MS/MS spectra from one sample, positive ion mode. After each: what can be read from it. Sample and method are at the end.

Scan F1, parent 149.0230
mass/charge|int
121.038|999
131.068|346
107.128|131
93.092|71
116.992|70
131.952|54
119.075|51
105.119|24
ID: Ion formula probably C8H5O3+. This scan alone may not settle the call. Much of the strong signal is not assigned to this ion. It comes off at 6.3 min.

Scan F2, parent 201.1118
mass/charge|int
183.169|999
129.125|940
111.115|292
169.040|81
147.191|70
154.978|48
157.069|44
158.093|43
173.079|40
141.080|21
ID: Ion formula probably C10H17O4+. This scan alone may not settle the call. Much of the strong signal is not assigned to this ion. It comes off at 6.3 min.

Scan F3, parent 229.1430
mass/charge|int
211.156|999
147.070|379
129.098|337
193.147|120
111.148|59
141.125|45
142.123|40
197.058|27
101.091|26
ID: Ion formula C12H21O4+; adduct and structure open. This scan alone may not settle the call. Much of the strong signal is not assigned to this ion. It comes off at 6.3 min.

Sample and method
Organism: Homo sapiens
Acquired on: LTQ Orbitrap Velos (Thermo Scientific)
Study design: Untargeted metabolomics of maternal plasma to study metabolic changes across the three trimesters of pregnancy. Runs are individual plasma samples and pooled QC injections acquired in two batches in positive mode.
Material: maternal plasma
Study: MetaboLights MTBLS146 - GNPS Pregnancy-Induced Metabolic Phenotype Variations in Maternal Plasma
Tags: Homo sapiens
Repository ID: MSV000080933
